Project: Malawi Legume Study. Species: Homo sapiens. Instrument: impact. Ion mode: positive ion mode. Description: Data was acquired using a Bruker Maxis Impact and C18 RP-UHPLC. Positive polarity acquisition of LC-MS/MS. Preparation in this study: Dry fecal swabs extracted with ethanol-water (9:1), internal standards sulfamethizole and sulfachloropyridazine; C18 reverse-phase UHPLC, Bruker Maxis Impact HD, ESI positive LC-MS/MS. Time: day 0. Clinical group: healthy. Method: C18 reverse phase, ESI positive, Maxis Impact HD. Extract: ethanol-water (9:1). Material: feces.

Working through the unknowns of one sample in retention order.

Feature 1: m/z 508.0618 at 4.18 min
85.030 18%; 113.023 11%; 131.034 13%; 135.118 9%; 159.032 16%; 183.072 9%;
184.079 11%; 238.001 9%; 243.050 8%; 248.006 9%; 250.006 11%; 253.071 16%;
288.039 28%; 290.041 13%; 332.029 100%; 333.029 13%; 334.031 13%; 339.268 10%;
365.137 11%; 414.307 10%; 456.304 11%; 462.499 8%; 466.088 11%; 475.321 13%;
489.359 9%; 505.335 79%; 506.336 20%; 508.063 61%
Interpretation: Main product ions: 333.029 C18H9ClF3O+, 131.034 C5H7O4+. Ion formula probably C20H18ClF3NO9+.
Candidates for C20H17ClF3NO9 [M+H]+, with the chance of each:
  O=C1Nc2c(OC3OC(C(=O)O)C(O)C(O)C3O)cc(Cl)cc2C(C#CC2CC2)(C(F)(F)F)O1 (0.32)
  none of these (0.68)

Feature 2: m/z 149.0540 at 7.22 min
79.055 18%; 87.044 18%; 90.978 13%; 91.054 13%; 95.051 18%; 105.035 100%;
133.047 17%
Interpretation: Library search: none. No formula scored well.

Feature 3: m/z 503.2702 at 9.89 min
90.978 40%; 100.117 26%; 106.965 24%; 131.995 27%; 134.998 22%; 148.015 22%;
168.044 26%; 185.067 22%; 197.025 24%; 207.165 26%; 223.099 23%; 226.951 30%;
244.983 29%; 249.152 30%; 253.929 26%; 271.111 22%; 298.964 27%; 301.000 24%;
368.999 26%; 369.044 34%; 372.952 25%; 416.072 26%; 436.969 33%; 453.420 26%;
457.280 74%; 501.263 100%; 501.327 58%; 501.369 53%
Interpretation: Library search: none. No formula scored well.

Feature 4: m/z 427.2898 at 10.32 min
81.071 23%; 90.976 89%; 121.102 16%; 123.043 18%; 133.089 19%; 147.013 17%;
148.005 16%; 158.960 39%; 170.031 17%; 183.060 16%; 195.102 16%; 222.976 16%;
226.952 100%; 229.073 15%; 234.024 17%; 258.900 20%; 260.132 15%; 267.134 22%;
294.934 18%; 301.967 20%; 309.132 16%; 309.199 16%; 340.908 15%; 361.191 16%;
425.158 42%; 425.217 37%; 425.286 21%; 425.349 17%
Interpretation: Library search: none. No formula scored well. Fragments with one fitting formula: 121.102 C9H13+, 81.071 C6H9+.
